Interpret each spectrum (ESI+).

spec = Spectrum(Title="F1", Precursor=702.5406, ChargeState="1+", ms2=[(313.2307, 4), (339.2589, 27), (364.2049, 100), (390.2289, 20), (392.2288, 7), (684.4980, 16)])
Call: Ion formula probably C39H77NO7P+. A better scan would help confirm this. Eluted at 21.7 min.

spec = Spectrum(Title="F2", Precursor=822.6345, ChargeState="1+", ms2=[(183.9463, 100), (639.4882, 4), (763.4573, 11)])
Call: Ion formula probably C48H89NO7P+. A better scan would help confirm this. Some main peaks are unassigned, so the spectrum may be mixed. Eluted at 21.8 min.

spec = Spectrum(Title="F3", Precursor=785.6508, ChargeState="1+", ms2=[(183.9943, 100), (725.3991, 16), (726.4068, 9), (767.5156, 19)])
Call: Ion formula probably C45H90N2O6P+. A better scan would help confirm this. Eluted at 22.0 min.

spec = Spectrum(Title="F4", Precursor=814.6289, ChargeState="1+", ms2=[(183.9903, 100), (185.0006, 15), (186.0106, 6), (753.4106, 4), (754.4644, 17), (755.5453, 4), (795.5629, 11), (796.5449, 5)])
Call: Ion formula probably C46H89NO8P+. Eluted at 22.1 min.

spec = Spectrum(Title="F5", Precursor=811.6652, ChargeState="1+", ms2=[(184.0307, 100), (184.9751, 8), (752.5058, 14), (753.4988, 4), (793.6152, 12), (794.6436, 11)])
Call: Tentatively the lipid SM 42:3;O2 (C47H91N2O6P, [M+H]+). A better scan would help confirm this. Estimated probability 0.67. Eluted at 22.1 min.
Assigned peaks: 794.6436 C47H89NO6P+ (NH3 lost)

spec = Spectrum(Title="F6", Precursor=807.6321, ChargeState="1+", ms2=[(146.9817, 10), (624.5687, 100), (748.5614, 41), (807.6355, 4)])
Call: Tentatively the lipid SM 40:2;O2 (C45H89N2O6P, [M+Na]+). Estimated probability 0.51. Eluted at 22.3 min.
Assigned peaks: 146.9817 C2H5NaO4P+; 748.5614 C42H80NNaO6P+ (C3H9N lost); 807.6355 C45H89N2NaO6P+ (precursor)

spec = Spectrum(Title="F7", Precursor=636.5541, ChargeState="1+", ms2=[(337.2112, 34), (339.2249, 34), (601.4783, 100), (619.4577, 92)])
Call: Ion formula probably C39H74NO5+. A better scan would help confirm this. Some main peaks are unassigned, so the spectrum may be mixed. Eluted at 22.4 min.

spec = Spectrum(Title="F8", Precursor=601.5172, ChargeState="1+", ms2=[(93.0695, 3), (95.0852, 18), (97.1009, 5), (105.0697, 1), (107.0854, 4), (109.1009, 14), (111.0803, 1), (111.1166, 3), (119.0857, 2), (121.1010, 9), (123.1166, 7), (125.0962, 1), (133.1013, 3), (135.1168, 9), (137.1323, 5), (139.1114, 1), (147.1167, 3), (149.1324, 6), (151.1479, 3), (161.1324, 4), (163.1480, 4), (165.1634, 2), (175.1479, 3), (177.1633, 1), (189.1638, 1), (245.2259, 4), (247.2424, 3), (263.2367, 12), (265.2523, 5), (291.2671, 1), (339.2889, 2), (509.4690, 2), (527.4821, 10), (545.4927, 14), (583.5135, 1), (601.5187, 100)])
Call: Ion formula probably C39H69O4+. Estimated probability 0.85. Eluted at 22.4 min.
Assigned peaks: 93.0695 C7H9+; 95.0852 C7H11+; 97.1009 C7H13+; 105.0697 C8H9+; 107.0854 C8H11+; 109.1009 C8H13+; 111.0803 C7H11O+; 111.1166 C8H15+; 119.0857 C9H11+; 121.1010 C9H13+; 123.1166 C9H15+; 125.0962 C8H13O+; 133.1013 C10H13+; 135.1168 C10H15+; 137.1323 C10H17+; 139.1114 C9H15O+; 147.1167 C11H15+; 149.1324 C11H17+; 151.1479 C11H19+; 161.1324 C12H17+; 163.1480 C12H19+; 165.1634 C12H21+; 175.1479 C13H19+; 177.1633 C13H21+; 189.1638 C14H21+; 245.2259 C18H29+; 247.2424 C18H31+; 263.2367 C18H31O+; 265.2523 C18H33O+; 291.2671 C20H35O+; 339.2889 C21H39O3+; 509.4690 C36H61O+ (C3H8O3 lost); 527.4821 C36H63O2+ (C3H6O2 lost); 545.4927 C36H65O3+ (C3H4O lost); 601.5187 C39H69O4+ (precursor)

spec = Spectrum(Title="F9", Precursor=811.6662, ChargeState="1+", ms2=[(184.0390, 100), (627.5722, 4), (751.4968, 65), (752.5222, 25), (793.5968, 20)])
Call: Ion formula probably C47H92N2O6P+. Some main peaks are unassigned, so the spectrum may be mixed. Eluted at 22.5 min.

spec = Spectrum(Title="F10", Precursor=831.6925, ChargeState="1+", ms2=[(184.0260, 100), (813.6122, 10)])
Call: Ion formula probably C47H96N2O7P+. A better scan would help confirm this. Eluted at 22.6 min.

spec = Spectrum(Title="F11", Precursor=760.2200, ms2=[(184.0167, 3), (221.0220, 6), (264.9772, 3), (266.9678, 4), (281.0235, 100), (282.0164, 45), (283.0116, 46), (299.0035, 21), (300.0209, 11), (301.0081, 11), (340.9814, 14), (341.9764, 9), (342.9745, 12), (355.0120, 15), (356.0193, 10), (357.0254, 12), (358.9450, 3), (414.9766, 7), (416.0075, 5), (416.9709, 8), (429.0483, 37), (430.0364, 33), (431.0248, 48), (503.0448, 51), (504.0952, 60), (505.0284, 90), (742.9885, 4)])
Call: Likely siloxane background ion. A better scan would help confirm this. Estimated probability 0.93. Eluted at 22.6 min.

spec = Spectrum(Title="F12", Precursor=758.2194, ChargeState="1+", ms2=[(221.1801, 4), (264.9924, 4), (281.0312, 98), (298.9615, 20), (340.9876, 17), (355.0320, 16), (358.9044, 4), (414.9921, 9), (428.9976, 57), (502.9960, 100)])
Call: Likely siloxane background ion. A better scan would help confirm this. Estimated probability 0.93. Eluted at 22.7 min.

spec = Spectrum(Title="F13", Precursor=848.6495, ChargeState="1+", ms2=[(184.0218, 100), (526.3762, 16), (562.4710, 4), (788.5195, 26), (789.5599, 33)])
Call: Ion formula probably C50H91NO7P+. A better scan would help confirm this. Some main peaks are unassigned, so the spectrum may be mixed. Eluted at 22.7 min.

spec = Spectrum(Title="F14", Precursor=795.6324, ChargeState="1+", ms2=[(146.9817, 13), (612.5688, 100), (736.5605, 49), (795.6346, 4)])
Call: Ion C44H89N2NaO6P+, likely [M+Na]+ of C44H89N2O6P; structure open. Estimated probability 0.76. Eluted at 22.7 min.
Assigned peaks: 146.9817 C2H5NaO4P+; 736.5605 C41H80NNaO6P+ (C3H9N lost); 795.6346 C44H89N2NaO6P+ (precursor)

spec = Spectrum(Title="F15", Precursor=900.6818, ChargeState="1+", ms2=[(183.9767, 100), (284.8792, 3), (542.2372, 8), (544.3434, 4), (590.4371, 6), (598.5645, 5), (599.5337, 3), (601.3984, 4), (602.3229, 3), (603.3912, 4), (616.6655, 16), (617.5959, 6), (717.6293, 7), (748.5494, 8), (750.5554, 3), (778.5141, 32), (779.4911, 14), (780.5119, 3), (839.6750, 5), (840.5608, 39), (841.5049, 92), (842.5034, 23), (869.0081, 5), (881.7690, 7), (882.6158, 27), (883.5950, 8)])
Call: Ion formula probably C54H95NO7P+. A better scan would help confirm this. Eluted at 22.8 min.

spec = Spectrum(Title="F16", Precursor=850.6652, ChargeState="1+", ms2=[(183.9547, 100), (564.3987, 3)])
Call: Ion formula probably C50H93NO7P+. A better scan would help confirm this. Estimated probability 0.85. Eluted at 22.8 min.

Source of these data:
Source: Homo sapiens
Acquired on: LTQ Velos ETD
Preparation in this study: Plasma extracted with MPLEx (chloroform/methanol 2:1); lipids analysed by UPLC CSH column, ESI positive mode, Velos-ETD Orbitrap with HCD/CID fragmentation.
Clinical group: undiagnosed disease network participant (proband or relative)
Method: LC-MS/MS lipidomics, positive mode
Material: blood plasma
Title: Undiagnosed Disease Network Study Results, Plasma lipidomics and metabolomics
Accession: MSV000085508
